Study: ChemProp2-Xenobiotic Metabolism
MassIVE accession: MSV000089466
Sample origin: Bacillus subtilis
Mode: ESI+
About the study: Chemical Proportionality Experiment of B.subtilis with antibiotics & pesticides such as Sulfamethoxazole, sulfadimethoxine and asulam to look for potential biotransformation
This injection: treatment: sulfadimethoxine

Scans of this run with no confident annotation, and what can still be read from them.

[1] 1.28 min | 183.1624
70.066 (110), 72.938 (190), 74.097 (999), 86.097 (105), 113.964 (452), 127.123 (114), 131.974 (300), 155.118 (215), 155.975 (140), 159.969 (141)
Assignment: By mass alone: 127.123 C7H15N2+, 86.097 C5H12N+. No confident formula. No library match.

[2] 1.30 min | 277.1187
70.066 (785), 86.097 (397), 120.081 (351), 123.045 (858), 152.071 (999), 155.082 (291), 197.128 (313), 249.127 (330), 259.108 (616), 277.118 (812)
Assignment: [M+H]+ of C14H16N2O4; a weak lead is JS-3, O=C1NC(Cc2ccc(O)c(O)c2)C(=O)N2CCCC12 or something close to it. Likely class: Carboxylic acids and derivatives.
Annotated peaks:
- 70.066 C4H8N+
- 86.097 C5H12N+
- 120.081 C8H10N+
- 123.045 C7H7O2+
- 152.071 C8H10NO2+
- 155.082 C7H11N2O2+
- 259.108 C14H15N2O3+
- 277.118 C14H17N2O4+ (precursor)
Chance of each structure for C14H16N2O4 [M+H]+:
- JS-3, O=C1NC(Cc2ccc(O)c(O)c2)C(=O)N2CCCC12: 0.29
- none of these: 0.71

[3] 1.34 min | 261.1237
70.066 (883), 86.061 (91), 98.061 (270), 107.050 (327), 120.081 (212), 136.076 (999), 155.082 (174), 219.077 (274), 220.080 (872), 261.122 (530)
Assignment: [M+H]+ of C14H16N2O3; probably cyclo(tyrosyl-prolyl), O=C1NC(Cc2ccc(O)cc2)C(=O)N2CCCC12 or a near isomer. Likely class: Carboxylic acids and derivatives.
Annotated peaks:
- 70.066 C4H8N+
- 86.061 C4H8NO+
- 98.061 C5H8NO+
- 107.050 C7H7O+
- 120.081 C8H10N+
- 136.076 C8H10NO+
- 155.082 C7H11N2O2+
- 219.077 C11H11N2O3+
- 261.122 C14H17N2O3+ (precursor)
Chance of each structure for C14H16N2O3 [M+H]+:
- cyclo(tyrosyl-prolyl), O=C1NC(Cc2ccc(O)cc2)C(=O)N2CCCC12: 0.83
- none of these: 0.17

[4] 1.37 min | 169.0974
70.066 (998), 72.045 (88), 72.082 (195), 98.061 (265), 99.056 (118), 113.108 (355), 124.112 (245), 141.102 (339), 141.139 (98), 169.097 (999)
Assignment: [M+H]+ of C8H12N2O2; best candidate, uncertain: Cyclo(-Ala-Pro), CC1N=C(O)C2CCCN2C1=O.
Annotated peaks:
- 70.066 C4H8N+
- 72.045 C3H6NO+
- 72.082 C4H10N+
- 98.061 C5H8NO+
- 99.056 C4H7N2O+
- 113.108 C6H13N2+
- 141.102 C7H13N2O+
- 169.097 C8H13N2O2+ (precursor)
Chance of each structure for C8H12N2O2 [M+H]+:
- Cyclo(-Ala-Pro), CC1N=C(O)C2CCCN2C1=O: 0.64
- 3-methyl-6-propan-2-ylidenepiperazine-2,5-dione, CC(C)=C1NC(=O)C(C)NC1=O: 0.03
- none of these: 0.33

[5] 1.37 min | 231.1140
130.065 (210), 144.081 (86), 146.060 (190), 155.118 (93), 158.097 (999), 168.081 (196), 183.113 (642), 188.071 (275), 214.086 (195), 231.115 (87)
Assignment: By mass alone: 158.097 C11H12N+, 155.118 C8H15N2O+, 144.081 C10H10N+, 130.065 C9H8N+. No confident formula. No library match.

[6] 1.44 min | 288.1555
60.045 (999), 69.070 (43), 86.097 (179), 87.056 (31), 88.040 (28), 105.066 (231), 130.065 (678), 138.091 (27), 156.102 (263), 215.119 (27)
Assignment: Likely formula C12H21N3O5 ([M+H]+, ion C12H22N3O5+). Likely class: Carboxylic acids and derivatives. This ion alone may not settle the call.
Annotated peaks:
- 60.045 C2H6NO+
- 69.070 C5H9+
- 86.097 C5H12N+
- 105.066 C3H9N2O2+
- 130.065 C9H8N+
- 156.102 C8H14NO2+

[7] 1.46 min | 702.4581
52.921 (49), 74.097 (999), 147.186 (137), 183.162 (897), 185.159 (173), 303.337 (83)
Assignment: By mass alone: 74.097 C4H12N+. Tentative formulas, best first: C40H64NO9+ (60% of fragment height). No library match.

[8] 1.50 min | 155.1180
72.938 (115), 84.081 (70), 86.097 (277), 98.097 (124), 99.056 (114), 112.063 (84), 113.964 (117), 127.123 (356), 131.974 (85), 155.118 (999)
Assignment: Likely formula C8H14N2O ([M+H]+, ion C8H15N2O+).
Annotated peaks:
- 84.081 C5H10N+
- 86.097 C5H12N+
- 98.097 C6H12N+
- 99.056 C4H7N2O+
- 127.123 C7H15N2+
- 155.118 C8H15N2O+ (precursor)

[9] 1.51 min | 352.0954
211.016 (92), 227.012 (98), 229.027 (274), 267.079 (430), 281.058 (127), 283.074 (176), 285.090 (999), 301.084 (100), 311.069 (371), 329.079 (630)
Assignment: Probably not a sample metabolite as such: iron adduct ion, FeC14H22N3O4+. A better scan would help confirm this.

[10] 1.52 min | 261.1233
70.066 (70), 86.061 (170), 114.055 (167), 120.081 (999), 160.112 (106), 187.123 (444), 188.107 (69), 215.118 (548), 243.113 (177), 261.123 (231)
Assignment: [M+H]+ of C14H16N2O3; probably cyclo(-L-Phe-D-6-Hyp), O=C1C(Cc2ccccc2)N=C(O)C2(O)CCCN12 or a near isomer. Likely class: Carboxylic acids and derivatives.
Annotated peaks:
- 70.066 C4H8N+
- 86.061 C4H8NO+
- 114.055 C5H8NO2+
- 120.081 C8H10N+
- 160.112 C11H14N+
- 187.123 C12H15N2+
- 188.107 C12H14NO+
- 215.118 C13H15N2O+
- 243.113 C14H15N2O2+
- 261.123 C14H17N2O3+ (precursor)
Chance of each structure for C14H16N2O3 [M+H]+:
- cyclo(Phe-4-Hyp), O=C1C(Cc2ccccc2)N=C(O)C2CC(O)CN12: 0.30
- cyclo(-L-Phe-D-6-Hyp), O=C1C(Cc2ccccc2)N=C(O)C2(O)CCCN12: 0.22
- O=C1NC(Cc2ccccc2)C(=O)N2CCC(O)C12: 0.08
- 3S-hydroxylcyclo(S-Pro-S-Phe), O=C1NC(Cc2ccccc2)C(=O)N2C(O)CCC12: 0.06
- none of these: 0.34

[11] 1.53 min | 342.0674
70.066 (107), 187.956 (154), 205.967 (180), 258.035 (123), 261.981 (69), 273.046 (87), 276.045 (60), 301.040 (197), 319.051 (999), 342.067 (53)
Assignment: Reads as metal adduct ion.

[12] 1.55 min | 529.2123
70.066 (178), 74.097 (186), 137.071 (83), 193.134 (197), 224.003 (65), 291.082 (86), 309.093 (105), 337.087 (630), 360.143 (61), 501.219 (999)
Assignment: Losses from the precursor: CO to 501.219. By mass alone: 137.071 C7H9N2O+. No confident formula. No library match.

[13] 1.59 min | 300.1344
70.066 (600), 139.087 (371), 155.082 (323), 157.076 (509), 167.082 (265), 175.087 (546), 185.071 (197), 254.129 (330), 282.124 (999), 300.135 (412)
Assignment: [M+H]+ of C16H17N3O3; a weak lead is O=C1C2CC3(O)c4ccccc4NC3N2C(=O)C2CCCN12 or something close to it. Likely class: Indoles and derivatives.
Annotated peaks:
- 70.066 C4H8N+
- 139.087 C7H11N2O+
- 155.082 C7H11N2O2+
- 157.076 C10H9N2+
- 167.082 C8H11N2O2+
- 175.087 C10H11N2O+
- 185.071 C11H9N2O+
- 254.129 C15H16N3O+
- 282.124 C16H16N3O2+
- 300.135 C16H18N3O3+ (precursor)
Chance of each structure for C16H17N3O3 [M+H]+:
- O=C1C2CC3(O)c4ccccc4NC3N2C(=O)C2CCCN12: 0.53
- none of these: 0.47

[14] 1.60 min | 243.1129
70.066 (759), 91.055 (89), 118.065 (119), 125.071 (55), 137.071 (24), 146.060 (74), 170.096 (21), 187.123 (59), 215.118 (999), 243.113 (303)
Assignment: Likely formula C14H14N2O2 ([M+H]+, ion C14H15N2O2+). Likely class: Carboxylic acids and derivatives.
Annotated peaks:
- 70.066 C4H8N+
- 91.055 C7H7+
- 118.065 C8H8N+
- 125.071 C6H9N2O+
- 146.060 C9H8NO+
- 187.123 C12H15N2+
- 215.118 C13H15N2O+
- 243.113 C14H15N2O2+ (precursor)
Chance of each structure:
- O=C1NC(=Cc2ccccc2)C(=O)N2CCCC12 as [M+H]+: 0.41
- cyclo(-L-Phe-D-6-Hyp), O=C1C(Cc2ccccc2)N=C(O)C2(O)CCCN12 as [M+H-H2O]+: 0.10
- O=C1NC(C(O)c2ccccc2)C(=O)N2CCCC12 as [M+H-H2O]+: 0.06
- Penicillatide B, O=C1NC(O)(Cc2ccccc2)C(=O)N2CCCC12 as [M+H-H2O]+: 0.04
- none of these: 0.39

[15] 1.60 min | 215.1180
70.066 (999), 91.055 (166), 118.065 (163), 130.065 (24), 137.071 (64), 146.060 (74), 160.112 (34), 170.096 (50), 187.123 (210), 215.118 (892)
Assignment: Likely formula C13H14N2O ([M+H]+, ion C13H15N2O+).
Annotated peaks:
- 70.066 C4H8N+
- 91.055 C7H7+
- 118.065 C8H8N+
- 137.071 C7H9N2O+
- 146.060 C9H8NO+
- 170.096 C12H12N+
- 187.123 C12H15N2+
- 215.118 C13H15N2O+ (precursor)
Chance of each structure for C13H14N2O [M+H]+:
- C#Cc1ccccc1NC(=O)C1CCCN1 (in silico): 0.09
- O=C1NC(=Cc2ccccc2)N2CCCC12 (in silico): 0.04
- none of these: 0.87

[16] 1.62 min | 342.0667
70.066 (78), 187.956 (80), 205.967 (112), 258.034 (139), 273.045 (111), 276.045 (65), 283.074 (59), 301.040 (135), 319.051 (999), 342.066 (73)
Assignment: Reads as metal adduct ion.

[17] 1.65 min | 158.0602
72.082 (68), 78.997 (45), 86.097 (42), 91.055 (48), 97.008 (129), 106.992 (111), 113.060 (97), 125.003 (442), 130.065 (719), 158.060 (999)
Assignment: Ion formula probably C10H8NO+.

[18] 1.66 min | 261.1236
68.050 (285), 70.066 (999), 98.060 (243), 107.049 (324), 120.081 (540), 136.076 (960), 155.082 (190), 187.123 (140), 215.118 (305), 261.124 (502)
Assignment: [M+H]+ of C14H16N2O3; probably cyclo(tyrosyl-prolyl), O=C1NC(Cc2ccc(O)cc2)C(=O)N2CCCC12 or a near isomer. Likely class: Carboxylic acids and derivatives.
Annotated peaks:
- 68.050 C4H6N+
- 70.066 C4H8N+
- 98.060 C5H8NO+
- 107.049 C7H7O+
- 120.081 C8H10N+
- 136.076 C8H10NO+
- 155.082 C7H11N2O2+
- 187.123 C12H15N2+
- 215.118 C13H15N2O+
- 261.124 C14H17N2O3+ (precursor)
Chance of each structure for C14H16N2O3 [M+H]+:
- cyclo(tyrosyl-prolyl), O=C1NC(Cc2ccc(O)cc2)C(=O)N2CCCC12: 0.89
- none of these: 0.11

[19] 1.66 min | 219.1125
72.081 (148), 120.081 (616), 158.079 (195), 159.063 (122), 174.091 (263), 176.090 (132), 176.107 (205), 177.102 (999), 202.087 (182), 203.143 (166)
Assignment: Ion formula probably C12H15N2O2+.
Annotated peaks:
- 72.081 C4H10N+
- 120.081 C8H10N+
- 174.091 C11H12NO+
- 176.107 C11H14NO+
- 177.102 C10H13N2O+
- 202.087 C12H12NO2+

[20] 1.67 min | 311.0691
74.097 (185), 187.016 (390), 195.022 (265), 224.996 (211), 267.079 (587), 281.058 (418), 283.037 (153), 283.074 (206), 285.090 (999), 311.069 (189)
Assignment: Probably not a sample metabolite as such: iron adduct ion, FeC12H19N2O4+.

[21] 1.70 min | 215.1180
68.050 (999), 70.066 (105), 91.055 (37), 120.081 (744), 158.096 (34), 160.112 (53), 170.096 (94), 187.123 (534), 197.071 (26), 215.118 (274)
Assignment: Ion formula probably C13H15N2O+.
Annotated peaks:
- 68.050 C4H6N+
- 70.066 C4H8N+
- 120.081 C8H10N+
- 160.112 C11H14N+
- 170.096 C12H12N+
- 187.123 C12H15N2+
- 215.118 C13H15N2O+ (precursor)

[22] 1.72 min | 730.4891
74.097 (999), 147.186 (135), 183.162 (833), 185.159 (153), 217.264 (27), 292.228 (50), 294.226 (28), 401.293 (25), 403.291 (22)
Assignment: Tentative formulas, best first: C42H68NO9+ (61% of fragment height). Top candidate: [M+H]+ of C42H67NO9. Assuming C42H68NO9+: assigned ions: 292.228 C18H30NO2+, 74.097 C4H12N+. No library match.

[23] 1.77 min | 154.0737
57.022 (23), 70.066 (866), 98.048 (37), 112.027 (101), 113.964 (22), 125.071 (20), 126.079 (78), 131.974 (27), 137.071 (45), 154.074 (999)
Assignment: Losses from the precursor: C3H6 to 112.027. By mass alone: 137.071 C7H9N2O+. No confident formula. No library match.

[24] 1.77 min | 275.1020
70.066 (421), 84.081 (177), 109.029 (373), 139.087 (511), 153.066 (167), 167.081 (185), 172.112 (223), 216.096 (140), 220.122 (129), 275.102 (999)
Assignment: By mass alone: 172.112 C12H14N+, 167.081 C8H11N2O2+, 153.066 C7H9N2O2+, 139.087 C7H11N2O+, 109.029 C6H5O2+, 84.081 C5H10N+. No confident formula. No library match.

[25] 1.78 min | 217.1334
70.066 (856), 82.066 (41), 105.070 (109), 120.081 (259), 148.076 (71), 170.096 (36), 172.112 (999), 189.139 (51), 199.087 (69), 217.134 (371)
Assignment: Likely formula C13H16N2O ([M+H]+, ion C13H17N2O+).
Annotated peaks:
- 70.066 C4H8N+
- 82.066 C5H8N+
- 105.070 C8H9+
- 120.081 C8H10N+
- 148.076 C9H10NO+
- 172.112 C12H14N+
- 189.139 C12H17N2+
- 217.134 C13H17N2O+ (precursor)

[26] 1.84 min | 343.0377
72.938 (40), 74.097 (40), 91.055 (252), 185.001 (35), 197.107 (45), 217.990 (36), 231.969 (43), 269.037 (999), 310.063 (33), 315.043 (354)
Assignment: Losses from the precursor: CO to 315.043, C2H2O3 to 269.037. By mass alone: 91.055 C7H7+. No confident formula. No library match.

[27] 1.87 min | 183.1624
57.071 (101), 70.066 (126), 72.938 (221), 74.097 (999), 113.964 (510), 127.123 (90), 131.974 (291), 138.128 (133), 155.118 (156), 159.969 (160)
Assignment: By mass alone: 138.128 C9H16N+, 127.123 C7H15N2+. No confident formula. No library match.

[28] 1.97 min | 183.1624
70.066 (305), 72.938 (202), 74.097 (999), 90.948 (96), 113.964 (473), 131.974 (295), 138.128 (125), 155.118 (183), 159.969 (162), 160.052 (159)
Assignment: By mass alone: 138.128 C9H16N+. No confident formula. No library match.

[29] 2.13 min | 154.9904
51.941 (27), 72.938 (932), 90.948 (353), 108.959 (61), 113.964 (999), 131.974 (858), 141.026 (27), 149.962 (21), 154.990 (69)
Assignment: Reads as inorganic or metal-containing ion.

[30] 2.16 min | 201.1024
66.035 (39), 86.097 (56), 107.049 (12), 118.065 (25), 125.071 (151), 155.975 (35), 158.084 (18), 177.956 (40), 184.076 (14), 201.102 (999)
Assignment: Likely formula C12H12N2O ([M+H]+, ion C12H13N2O+).
Annotated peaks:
- 66.035 C4H4N+
- 107.049 C7H7O+
- 118.065 C8H8N+
- 125.071 C6H9N2O+
- 158.084 C10H10N2+•
- 184.076 C12H10NO+
- 201.102 C12H13N2O+ (precursor)

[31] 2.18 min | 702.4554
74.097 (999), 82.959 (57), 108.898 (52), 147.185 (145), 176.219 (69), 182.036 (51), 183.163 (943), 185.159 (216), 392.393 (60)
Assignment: By mass alone: 74.097 C4H12N+. Tentative formulas, best first: C38H65NNaO9+ (55% of fragment height). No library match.

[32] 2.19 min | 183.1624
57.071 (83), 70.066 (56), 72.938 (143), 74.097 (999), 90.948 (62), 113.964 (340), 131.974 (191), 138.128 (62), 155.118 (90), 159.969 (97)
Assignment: By mass alone: 138.128 C9H16N+, 74.097 C4H12N+. No confident formula. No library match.

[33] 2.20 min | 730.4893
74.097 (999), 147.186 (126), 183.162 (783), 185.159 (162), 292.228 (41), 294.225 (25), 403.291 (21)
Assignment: Tentative formulas, best first: C42H68NO9+ (64% of fragment height). Top candidate: [M+H]+ of C42H67NO9. Assuming C42H68NO9+: main product ions: 292.228 C18H30NO2+, 74.097 C4H12N+. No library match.

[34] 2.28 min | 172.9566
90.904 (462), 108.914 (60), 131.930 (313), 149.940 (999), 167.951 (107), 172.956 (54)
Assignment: Reads as inorganic or metal-containing ion.
